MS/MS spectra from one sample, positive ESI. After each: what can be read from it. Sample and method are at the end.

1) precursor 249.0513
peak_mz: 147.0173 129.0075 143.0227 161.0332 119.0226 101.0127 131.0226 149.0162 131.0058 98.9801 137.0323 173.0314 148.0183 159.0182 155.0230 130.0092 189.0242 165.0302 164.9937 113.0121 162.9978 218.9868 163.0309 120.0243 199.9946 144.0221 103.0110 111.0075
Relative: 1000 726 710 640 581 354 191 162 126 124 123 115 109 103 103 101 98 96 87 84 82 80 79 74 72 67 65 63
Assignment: Reads as calcium adduct ion (CaC11H14N2Cl+). (p = 0.58). Retention 0.3 min.

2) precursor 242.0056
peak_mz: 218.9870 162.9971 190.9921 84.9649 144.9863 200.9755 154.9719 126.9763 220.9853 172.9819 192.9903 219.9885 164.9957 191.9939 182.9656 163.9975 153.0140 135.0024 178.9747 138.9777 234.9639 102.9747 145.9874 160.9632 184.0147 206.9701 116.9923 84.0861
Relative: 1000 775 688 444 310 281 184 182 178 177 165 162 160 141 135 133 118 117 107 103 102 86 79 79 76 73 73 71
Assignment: Likely inorganic or metal-containing ion. (p = 0.80). Retention 0.3 min.

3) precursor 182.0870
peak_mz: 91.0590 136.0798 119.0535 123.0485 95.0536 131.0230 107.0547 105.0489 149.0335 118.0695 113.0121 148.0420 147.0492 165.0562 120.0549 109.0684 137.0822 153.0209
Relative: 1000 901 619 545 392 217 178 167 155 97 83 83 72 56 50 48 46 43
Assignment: Losses from the precursor: C2H5NO2 to 107.0547. Ranked ion formulas (unconfirmed): C6H16NO3S+ 0.35. Retention 0.4 min.

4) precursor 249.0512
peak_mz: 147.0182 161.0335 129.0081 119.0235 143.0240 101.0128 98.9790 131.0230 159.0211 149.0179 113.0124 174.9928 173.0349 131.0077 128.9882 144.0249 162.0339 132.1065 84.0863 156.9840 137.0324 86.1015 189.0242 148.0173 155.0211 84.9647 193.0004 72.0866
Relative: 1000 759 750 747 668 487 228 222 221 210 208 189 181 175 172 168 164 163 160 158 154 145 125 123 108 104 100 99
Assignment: Reads as calcium adduct ion (CaC11H14N2Cl+). (p = 0.58). Retention 0.4 min.

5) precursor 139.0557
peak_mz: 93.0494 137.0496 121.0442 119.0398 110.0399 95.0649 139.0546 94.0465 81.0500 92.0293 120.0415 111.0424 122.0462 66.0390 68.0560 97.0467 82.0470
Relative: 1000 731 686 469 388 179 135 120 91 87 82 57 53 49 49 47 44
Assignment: Losses from the precursor: H2O to 121.0442, CO2 to 95.0649, CH2O2 to 93.0494. Retention 0.4 min.

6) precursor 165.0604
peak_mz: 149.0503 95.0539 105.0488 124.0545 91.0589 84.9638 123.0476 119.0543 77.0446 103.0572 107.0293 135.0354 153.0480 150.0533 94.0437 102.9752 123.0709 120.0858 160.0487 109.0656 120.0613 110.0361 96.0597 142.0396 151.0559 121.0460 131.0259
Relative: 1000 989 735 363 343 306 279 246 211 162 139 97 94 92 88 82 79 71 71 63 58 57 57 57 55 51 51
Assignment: Losses from the precursor: CH2O2 to 119.0543, C2H2O3 to 91.0589. Retention 0.5 min.

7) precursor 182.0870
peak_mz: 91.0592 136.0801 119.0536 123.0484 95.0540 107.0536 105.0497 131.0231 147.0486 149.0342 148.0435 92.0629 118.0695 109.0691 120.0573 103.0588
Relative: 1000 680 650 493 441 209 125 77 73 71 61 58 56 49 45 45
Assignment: Losses from the precursor: C2H5NO2 to 107.0536. Ranked ion formulas (unconfirmed): C6H16NO3S+ 0.47. Retention 0.5 min.

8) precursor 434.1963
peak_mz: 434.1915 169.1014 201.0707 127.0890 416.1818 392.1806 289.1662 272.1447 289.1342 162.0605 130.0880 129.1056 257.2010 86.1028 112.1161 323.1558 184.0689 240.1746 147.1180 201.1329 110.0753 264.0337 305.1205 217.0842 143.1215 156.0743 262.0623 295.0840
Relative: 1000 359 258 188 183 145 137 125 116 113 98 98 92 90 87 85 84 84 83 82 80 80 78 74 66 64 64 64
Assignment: Losses from the precursor: C6H10O5 to 272.1447. Fragments with one fitting formula: 147.1180 C11H15+. Retention 0.6 min.

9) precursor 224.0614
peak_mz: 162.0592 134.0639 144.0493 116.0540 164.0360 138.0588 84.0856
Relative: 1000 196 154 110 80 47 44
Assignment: Best ion formula, uncertain: C7H14NO5S+. This ion alone may not settle the call. (p = 0.62). Retention 0.6 min.
Peak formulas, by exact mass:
162.0592 = C6H12NO2S+ (CH2O3 lost)
144.0493 = C6H10NOS+ (CH4O4 lost)
138.0588 = C4H12NO2S+ (C3H2O3 lost)
134.0639 = C5H12NOS+ (C2H2O4 lost)
116.0540 = C5H10NS+ (C2H4O5 lost)

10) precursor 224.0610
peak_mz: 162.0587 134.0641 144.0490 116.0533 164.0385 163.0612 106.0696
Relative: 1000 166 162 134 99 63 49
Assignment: Best ion formula, uncertain: C7H14NO5S+. This ion alone may not settle the call. (p = 0.64). Retention 0.7 min.
Peak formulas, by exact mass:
164.0385 = C5H10NO3S+ (C2H4O2 lost)
162.0587 = C6H12NO2S+ (CH2O3 lost)
144.0490 = C6H10NOS+ (CH4O4 lost)
134.0641 = C5H12NOS+ (C2H2O4 lost)
116.0533 = C5H10NS+ (C2H4O5 lost)
106.0696 = C4H12NS+ (C3H2O5 lost)

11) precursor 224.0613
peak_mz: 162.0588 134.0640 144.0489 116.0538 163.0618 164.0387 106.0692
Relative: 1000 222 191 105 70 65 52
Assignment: Best ion formula, uncertain: C7H14NO5S+. This ion alone may not settle the call. (p = 0.62). Retention 0.7 min.
Peak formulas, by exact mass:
164.0387 = C5H10NO3S+ (C2H4O2 lost)
162.0588 = C6H12NO2S+ (CH2O3 lost)
144.0489 = C6H10NOS+ (CH4O4 lost)
134.0640 = C5H12NOS+ (C2H2O4 lost)
116.0538 = C5H10NS+ (C2H4O5 lost)
106.0692 = C4H12NS+ (C3H2O5 lost)

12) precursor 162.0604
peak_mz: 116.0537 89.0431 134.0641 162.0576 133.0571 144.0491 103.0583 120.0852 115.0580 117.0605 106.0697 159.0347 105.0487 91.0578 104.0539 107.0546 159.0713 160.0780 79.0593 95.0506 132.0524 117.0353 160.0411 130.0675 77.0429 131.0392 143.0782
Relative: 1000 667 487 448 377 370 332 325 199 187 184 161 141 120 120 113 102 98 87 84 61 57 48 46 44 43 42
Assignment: Losses from the precursor: H2O to 144.0491, CH2O2 to 116.0537. Ranked ion formulas (unconfirmed): C6H12NO2S+ 0.76. Top candidate: [M+H]+ of C6H11NO2S. Under C6H12NO2S+: fragments: 144.0491 C6H10NOS+, 134.0641 C5H12NOS+, 116.0537 C5H10NS+, 107.0546 C4H11OS+, 106.0697 C4H12NS+, 104.0539 C4H10NS+, 103.0583 C5H11S+, 95.0506 C6H7O+, 91.0578 C4H11S+, 89.0431 C4H9S+, 77.0429 C3H9S+. Retention 0.8 min.

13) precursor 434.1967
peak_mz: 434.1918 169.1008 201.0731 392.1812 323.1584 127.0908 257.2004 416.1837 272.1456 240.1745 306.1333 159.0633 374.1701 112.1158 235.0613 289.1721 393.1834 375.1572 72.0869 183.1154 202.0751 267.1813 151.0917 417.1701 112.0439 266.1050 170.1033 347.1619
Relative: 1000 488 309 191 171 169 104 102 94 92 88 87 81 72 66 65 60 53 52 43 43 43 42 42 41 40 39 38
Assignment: Losses from the precursor: C6H10O5 to 272.1456. Ranked ion formulas (unconfirmed): C21H28N3O7+ 0.19. Retention 1.0 min.

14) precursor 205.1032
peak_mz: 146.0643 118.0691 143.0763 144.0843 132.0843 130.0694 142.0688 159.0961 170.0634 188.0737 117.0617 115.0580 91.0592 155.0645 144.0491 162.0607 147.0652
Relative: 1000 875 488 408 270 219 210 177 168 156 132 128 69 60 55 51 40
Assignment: Ranked ion formulas (unconfirmed): C8H17N2O2S+ 0.56. Top candidate: [M+H]+ of C8H16N2O2S. Under C8H17N2O2S+: fragments: 188.0737 C8H14NO2S+, 170.0634 C8H12NOS+, 162.0607 C6H12NO2S+, 159.0961 C7H15N2S+, 155.0645 C7H11N2S+, 146.0643 C6H12NOS+, 144.0843 C7H14NS+, 144.0491 C6H10NOS+, 142.0688 C7H12NS+, 132.0843 C6H14NS+, 130.0694 C6H12NS+, 118.0691 C5H12NS+, 115.0580 C6H11S+, 91.0592 C4H11S+. Retention 1.6 min.

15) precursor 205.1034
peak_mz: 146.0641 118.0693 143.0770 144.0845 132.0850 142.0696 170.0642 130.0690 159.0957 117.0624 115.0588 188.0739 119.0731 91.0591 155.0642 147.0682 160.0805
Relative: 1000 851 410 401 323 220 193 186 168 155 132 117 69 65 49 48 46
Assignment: Ranked ion formulas (unconfirmed): C8H17N2O2S+ 0.53. Top candidate: [M+H]+ of C8H16N2O2S. Under C8H17N2O2S+: fragment formulas: 188.0739 C8H14NO2S+, 170.0642 C8H12NOS+, 160.0805 C7H14NOS+, 159.0957 C7H15N2S+, 155.0642 C7H11N2S+, 146.0641 C6H12NOS+, 144.0845 C7H14NS+, 142.0696 C7H12NS+, 132.0850 C6H14NS+, 130.0690 C6H12NS+, 118.0693 C5H12NS+, 115.0588 C6H11S+, 91.0591 C4H11S+. Retention 1.6 min.

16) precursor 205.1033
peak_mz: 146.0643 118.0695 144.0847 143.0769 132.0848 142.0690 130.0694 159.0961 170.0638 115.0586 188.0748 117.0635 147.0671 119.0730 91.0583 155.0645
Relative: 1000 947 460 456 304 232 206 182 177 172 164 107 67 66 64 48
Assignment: Ranked ion formulas (unconfirmed): C8H17N2O2S+ 0.56. Top candidate: [M+H]+ of C8H16N2O2S. Under C8H17N2O2S+: assigned ions: 188.0748 C8H14NO2S+, 170.0638 C8H12NOS+, 159.0961 C7H15N2S+, 155.0645 C7H11N2S+, 146.0643 C6H12NOS+, 144.0847 C7H14NS+, 142.0690 C7H12NS+, 132.0848 C6H14NS+, 130.0694 C6H12NS+, 118.0695 C5H12NS+, 115.0586 C6H11S+, 91.0583 C4H11S+. Retention 1.7 min.

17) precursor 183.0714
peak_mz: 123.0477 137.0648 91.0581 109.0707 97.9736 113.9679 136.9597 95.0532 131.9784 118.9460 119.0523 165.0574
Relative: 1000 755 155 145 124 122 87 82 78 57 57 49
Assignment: Losses from the precursor: CH2O2 to 137.0648, C2H2O3 to 109.0707. Retention 2.3 min.

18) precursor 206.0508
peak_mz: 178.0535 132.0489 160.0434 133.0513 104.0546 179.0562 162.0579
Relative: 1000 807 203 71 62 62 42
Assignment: Losses from the precursor: C2H2O3 to 132.0489. Ranked ion formulas (unconfirmed): C7H12NO4S+ 0.52. Top candidate: [M+H]+ of C7H11NO4S. Under C7H12NO4S+: main product ions: 178.0535 C6H12NO3S+, 162.0579 C6H12NO2S+, 160.0434 C6H10NO2S+, 132.0489 C5H10NOS+, 104.0546 C4H10NS+. Retention 2.3 min.

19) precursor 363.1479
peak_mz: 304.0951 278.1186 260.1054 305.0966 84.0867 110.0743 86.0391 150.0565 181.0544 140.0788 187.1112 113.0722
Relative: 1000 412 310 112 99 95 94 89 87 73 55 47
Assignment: Ranked ion formulas (unconfirmed): C20H19N4O3+ 0.08. Retention 2.3 min.

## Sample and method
Sample origin: Mus musculus
Mass spectrometer: impact
Preparation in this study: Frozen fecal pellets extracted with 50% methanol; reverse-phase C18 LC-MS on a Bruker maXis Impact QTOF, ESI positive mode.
Extract: 50% methanol
Health: Chagas disease (infected)
Treatment: Trypanosoma cruzi infection (CL+Luc)
Material: feces
Method: LC-MS C18 positive ESI, maXis Impact
Time: day 0 post-infection
Latitude and longitude as deposited: 32.84 N, 117.26 W
Infection phase: pre
Keywords: Chagas, fecal, Trypanosoma cruzi
